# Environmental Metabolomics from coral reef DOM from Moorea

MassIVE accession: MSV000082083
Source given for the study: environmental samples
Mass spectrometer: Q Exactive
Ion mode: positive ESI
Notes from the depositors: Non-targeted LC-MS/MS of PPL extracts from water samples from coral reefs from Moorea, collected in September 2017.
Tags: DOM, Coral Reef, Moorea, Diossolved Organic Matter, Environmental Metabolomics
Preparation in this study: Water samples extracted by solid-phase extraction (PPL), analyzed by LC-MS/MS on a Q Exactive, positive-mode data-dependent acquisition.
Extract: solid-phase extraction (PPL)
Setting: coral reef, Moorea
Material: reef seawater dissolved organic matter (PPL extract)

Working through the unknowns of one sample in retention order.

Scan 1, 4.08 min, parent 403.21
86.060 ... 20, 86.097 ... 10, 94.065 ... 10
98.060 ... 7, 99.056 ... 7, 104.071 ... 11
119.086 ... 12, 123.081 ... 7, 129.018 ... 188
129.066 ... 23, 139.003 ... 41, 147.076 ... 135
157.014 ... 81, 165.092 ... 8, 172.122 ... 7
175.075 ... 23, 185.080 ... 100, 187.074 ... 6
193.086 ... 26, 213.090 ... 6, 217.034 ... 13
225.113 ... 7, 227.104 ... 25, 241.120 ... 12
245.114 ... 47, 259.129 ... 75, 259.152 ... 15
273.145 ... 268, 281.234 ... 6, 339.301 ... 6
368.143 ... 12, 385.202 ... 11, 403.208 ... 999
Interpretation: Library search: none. Formula: undetermined. Low-mass fragments fit 157.014 C6H5O5+, 147.076 C5H11N2O3+, 129.066 C5H9N2O2+, 86.060 C4H8NO+.

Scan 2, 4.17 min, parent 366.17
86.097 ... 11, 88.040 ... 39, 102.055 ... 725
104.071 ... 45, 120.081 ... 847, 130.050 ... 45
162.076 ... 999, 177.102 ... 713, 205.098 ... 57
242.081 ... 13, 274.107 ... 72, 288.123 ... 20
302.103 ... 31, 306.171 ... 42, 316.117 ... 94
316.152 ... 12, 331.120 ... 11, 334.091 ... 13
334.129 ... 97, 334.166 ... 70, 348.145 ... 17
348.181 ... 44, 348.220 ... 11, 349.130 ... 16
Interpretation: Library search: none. Formula: undetermined. Low-mass fragments fit 120.081 C8H10N+, 102.055 C4H8NO2+. Commonly read as 120.081 (phenylalanine immonium), though other structures fit.

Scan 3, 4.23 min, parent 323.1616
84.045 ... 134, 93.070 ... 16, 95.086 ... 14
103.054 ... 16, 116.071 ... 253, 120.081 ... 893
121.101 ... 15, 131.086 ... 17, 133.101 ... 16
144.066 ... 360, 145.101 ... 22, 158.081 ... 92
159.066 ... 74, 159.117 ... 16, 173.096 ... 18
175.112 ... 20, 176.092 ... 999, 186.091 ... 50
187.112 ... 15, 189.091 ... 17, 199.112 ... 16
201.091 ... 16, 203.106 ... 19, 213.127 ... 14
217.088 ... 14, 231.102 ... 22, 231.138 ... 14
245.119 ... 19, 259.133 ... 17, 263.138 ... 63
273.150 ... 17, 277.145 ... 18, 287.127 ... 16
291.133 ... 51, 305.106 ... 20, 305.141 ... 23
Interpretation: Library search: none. Formula: undetermined. Low-mass fragments fit 158.081 C7H12NO3+, 144.066 C6H10NO3+, 120.081 C8H10N+, 116.071 C5H10NO2+, 84.045 C4H6NO+. Commonly read as 120.081 (phenylalanine immonium), though other structures fit.

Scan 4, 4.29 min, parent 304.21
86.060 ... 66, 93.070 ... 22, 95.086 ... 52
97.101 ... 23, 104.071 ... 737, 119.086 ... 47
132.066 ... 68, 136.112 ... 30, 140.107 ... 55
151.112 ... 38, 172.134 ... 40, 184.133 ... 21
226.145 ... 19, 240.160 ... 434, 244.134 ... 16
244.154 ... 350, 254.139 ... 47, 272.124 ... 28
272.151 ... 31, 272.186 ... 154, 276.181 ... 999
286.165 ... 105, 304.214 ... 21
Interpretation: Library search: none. Formula: undetermined. Low-mass fragments fit 140.107 C8H14NO+, 104.071 C4H10NO2+, 95.086 C7H11+, 86.060 C4H8NO+.

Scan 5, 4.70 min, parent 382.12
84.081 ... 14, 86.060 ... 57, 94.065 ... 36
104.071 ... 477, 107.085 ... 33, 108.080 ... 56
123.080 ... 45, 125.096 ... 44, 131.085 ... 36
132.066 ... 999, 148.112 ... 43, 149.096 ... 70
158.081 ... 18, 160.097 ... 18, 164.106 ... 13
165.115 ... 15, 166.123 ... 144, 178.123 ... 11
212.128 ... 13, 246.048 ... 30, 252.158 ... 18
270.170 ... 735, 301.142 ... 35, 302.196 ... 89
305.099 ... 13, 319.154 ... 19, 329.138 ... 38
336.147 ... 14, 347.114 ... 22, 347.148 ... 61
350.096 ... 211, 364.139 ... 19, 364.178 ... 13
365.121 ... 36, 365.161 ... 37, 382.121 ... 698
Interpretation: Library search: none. Formula: undetermined. Low-mass fragments fit 166.123 C10H16NO+, 149.096 C10H13O+, 132.066 C5H10NO3+, 108.080 C7H10N+, 104.071 C4H10NO2+, 86.060 C4H8NO+.

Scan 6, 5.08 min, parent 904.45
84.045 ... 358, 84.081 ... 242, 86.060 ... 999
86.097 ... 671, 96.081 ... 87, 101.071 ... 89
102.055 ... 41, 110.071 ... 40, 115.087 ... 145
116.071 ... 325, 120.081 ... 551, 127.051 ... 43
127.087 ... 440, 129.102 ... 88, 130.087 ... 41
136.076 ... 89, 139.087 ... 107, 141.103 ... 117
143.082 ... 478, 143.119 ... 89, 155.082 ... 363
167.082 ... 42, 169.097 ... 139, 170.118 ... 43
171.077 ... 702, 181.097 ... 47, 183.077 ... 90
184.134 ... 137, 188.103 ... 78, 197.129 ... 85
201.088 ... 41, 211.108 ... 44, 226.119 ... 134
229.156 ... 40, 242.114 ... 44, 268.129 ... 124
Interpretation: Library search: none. Formula: undetermined. Low-mass fragments fit 171.077 C7H11N2O3+, 155.082 C7H11N2O2+, 143.119 C7H15N2O+, 143.082 C6H11N2O2+, 141.103 C7H13N2O+, 139.087 C7H11N2O+, 136.076 C8H10NO+, 129.102 C6H13N2O+, 127.087 C6H11N2O+, 120.081 C8H10N+, 116.071 C5H10NO2+, 115.087 C5H11N2O+, 101.071 C4H9N2O+, 96.081 C6H10N+, 86.097 C5H12N+, 86.060 C4H8NO+, 84.081 C5H10N+, 84.045 C4H6NO+. Commonly read as 120.081 (phenylalanine immonium), 86.097 (leucine or isoleucine immonium), 84.081 (lysine or pipecolate immonium), though other structures fit.

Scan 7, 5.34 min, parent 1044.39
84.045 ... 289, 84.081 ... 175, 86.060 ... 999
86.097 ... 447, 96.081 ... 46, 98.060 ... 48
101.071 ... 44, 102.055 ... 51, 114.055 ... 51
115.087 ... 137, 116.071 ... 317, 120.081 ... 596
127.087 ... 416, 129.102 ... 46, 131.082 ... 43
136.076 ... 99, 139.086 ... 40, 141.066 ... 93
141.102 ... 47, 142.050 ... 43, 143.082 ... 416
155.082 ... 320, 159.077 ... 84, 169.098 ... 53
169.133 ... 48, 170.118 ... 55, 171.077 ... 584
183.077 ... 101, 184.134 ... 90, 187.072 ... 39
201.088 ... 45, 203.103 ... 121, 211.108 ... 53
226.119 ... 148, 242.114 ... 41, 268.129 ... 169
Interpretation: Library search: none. Formula: undetermined. Low-mass fragments fit 171.077 C7H11N2O3+, 170.118 C9H16NO2+, 169.098 C8H13N2O2+, 155.082 C7H11N2O2+, 143.082 C6H11N2O2+, 141.066 C6H9N2O2+, 136.076 C8H10NO+, 127.087 C6H11N2O+, 120.081 C8H10N+, 116.071 C5H10NO2+, 115.087 C5H11N2O+, 114.055 C5H8NO2+, 102.055 C4H8NO2+, 86.097 C5H12N+, 86.060 C4H8NO+, 84.081 C5H10N+, 84.045 C4H6NO+. Commonly read as 120.081 (phenylalanine immonium), 86.097 (leucine or isoleucine immonium), 84.081 (lysine or pipecolate immonium), though other structures fit.

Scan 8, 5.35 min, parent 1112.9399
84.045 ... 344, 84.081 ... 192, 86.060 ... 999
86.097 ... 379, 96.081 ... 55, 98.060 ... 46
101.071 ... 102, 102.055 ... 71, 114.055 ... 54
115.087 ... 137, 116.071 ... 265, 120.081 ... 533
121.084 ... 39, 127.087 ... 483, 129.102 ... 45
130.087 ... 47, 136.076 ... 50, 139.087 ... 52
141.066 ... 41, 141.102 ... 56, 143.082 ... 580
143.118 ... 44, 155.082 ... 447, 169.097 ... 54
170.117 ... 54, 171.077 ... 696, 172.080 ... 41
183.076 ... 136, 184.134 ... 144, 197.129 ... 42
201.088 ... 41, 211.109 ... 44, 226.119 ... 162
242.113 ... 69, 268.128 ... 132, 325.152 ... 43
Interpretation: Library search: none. Formula: undetermined. Low-mass fragments fit 171.077 C7H11N2O3+, 155.082 C7H11N2O2+, 143.082 C6H11N2O2+, 141.102 C7H13N2O+, 139.087 C7H11N2O+, 136.076 C8H10NO+, 127.087 C6H11N2O+, 120.081 C8H10N+, 116.071 C5H10NO2+, 115.087 C5H11N2O+, 114.055 C5H8NO2+, 102.055 C4H8NO2+, 101.071 C4H9N2O+, 96.081 C6H10N+, 86.097 C5H12N+, 86.060 C4H8NO+, 84.081 C5H10N+, 84.045 C4H6NO+. Commonly read as 120.081 (phenylalanine immonium), 86.097 (leucine or isoleucine immonium), 84.081 (lysine or pipecolate immonium), though other structures fit.
